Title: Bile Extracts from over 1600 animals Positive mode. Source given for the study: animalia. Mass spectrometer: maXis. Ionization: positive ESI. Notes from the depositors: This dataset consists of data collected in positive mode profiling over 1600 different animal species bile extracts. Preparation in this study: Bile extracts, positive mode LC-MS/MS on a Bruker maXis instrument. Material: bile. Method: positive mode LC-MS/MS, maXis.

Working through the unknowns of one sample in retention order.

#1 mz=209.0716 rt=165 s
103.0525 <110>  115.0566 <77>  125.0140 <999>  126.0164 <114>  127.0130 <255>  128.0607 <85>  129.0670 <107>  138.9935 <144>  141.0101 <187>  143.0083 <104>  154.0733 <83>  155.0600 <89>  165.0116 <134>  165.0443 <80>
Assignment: Best ion formula, uncertain: C12H14ClO+.
Peak assignments: 125.0140: C7H6Cl+ (loss of C5H8O); 138.9935: C7H4ClO+ (loss of C5H10); 141.0101: C7H6ClO+ (loss of C5H8)

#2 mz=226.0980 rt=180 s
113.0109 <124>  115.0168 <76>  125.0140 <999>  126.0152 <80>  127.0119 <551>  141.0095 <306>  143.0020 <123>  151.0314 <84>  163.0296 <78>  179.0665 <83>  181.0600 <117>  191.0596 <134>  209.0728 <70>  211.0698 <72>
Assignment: Best ion formula, uncertain: C12H17ClNO+. Likely class: Benzene and substituted derivatives.
Peak assignments: 125.0140: C7H6Cl+; 141.0095: C7H6ClO+ (loss of C5H11N); 151.0314: C9H8Cl+ (loss of C3H9NO); 163.0296: C10H8Cl+ (loss of C2H9NO); 209.0728: C12H14ClO+ (loss of NH3)

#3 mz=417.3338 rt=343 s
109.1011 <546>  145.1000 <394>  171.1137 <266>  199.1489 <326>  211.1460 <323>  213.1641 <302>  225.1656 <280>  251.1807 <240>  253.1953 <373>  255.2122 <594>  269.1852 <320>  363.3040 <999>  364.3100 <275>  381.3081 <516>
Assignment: Composition C27H45O3+; not identified further. This scan alone may not settle the call.

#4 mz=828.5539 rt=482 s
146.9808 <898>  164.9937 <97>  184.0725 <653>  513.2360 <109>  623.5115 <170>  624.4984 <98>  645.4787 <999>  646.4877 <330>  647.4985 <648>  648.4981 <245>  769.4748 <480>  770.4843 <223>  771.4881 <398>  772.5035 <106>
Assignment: Composition C46H80NNaO8P+; not identified further. This scan alone may not settle the call.
Peak assignments: 146.9808: C2H5NaO4P+; 513.2360: C27H39NaO6P+; 769.4748: C43H71NaO8P+ (loss of C3H9N); 770.4843: C43H72NaO8P+•; 771.4881: C43H73NaO8P+ (loss of C3H7N)

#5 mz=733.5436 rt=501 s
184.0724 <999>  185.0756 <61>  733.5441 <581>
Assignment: Best ion formula, uncertain: C39H78N2O8P+.
Peak assignments: 184.0724: C5H15NO4P+; 733.5441: C39H78N2O8P+ precursor

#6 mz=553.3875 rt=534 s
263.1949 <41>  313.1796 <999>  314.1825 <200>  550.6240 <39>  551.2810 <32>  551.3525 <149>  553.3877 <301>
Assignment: Best ion formula, uncertain: C30H58NaO5S+.
Peak assignments: 313.1796: C15H30NaO3S+; 553.3877: C30H58NaO5S+ precursor
Chance of each structure for C30H58O5S [M+Na]+: Didodecyl 3,3'-sulphinylbispropionate, CCCCCCCCCCCCOC(=O)CC[S+]([O-])CCC(=O)OCCCCCCCCCCCC 0.37; other 0.63

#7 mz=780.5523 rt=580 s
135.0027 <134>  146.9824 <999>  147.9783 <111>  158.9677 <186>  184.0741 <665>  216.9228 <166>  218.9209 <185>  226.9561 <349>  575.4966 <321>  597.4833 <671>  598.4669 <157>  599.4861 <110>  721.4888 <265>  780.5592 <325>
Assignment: Best ion formula, uncertain: C44H79NO8P+.

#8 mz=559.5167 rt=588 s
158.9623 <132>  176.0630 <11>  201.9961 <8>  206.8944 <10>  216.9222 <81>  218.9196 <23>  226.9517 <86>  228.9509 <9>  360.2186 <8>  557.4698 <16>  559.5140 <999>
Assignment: Reads as inorganic or metal-containing ion.

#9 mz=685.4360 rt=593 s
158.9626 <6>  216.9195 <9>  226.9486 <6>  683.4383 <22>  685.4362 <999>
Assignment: Composition C42H63NaO4P+; not identified further. Another ion of the same compound would help confirm this.

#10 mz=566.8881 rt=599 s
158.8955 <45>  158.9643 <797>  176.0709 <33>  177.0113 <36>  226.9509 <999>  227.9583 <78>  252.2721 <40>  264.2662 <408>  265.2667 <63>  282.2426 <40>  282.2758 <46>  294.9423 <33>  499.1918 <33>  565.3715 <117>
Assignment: Reads as salt cluster ion (C8O8F12Na5+). This scan alone may not settle the call.

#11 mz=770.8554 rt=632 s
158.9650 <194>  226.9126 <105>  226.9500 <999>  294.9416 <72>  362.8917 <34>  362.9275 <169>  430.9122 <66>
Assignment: Reads as salt cluster ion (C11H7O18F6Na10+).

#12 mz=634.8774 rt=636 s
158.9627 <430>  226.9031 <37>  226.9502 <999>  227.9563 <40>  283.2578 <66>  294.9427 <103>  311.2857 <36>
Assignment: Reads as inorganic or metal-containing ion.

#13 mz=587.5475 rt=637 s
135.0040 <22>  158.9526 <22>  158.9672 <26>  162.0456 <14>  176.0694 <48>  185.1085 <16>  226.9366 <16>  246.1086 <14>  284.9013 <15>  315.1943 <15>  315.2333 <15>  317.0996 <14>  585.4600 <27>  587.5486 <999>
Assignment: Reads as inorganic or metal-containing ion. This scan alone may not settle the call.

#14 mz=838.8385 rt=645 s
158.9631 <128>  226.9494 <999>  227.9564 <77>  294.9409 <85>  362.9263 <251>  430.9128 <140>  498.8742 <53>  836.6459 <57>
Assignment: Reads as salt cluster ion (C12H8O20F6Na11+).

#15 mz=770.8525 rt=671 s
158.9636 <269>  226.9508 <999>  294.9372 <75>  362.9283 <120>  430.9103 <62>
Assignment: Reads as salt cluster ion (C11H7O18F6Na10+). This scan alone may not settle the call.

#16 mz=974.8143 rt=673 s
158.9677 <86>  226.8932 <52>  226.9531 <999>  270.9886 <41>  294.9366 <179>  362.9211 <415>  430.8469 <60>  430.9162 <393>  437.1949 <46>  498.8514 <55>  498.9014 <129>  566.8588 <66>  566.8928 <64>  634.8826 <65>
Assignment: Reads as salt cluster ion (C14H14O28Na15+).

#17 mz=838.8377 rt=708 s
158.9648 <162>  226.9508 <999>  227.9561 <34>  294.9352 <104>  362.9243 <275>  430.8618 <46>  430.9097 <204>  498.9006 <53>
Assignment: Reads as salt cluster ion (C12H8O20F6Na11+).

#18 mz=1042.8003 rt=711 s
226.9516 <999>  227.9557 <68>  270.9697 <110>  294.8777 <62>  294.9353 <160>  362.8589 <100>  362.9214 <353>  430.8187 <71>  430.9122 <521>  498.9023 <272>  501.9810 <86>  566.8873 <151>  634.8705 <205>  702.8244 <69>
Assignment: Reads as salt cluster ion (C15H11O26F6Na14+).

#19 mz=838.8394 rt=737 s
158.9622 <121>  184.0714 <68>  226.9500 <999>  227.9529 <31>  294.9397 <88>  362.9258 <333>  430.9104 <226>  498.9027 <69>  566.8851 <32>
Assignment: Reads as salt cluster ion (C12H8O20F6Na11+).

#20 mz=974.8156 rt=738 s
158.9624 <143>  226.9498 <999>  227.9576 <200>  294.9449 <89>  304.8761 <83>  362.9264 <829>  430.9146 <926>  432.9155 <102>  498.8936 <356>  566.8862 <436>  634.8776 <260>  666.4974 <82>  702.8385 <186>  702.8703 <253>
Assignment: Reads as salt cluster ion (C14H14O28Na15+).
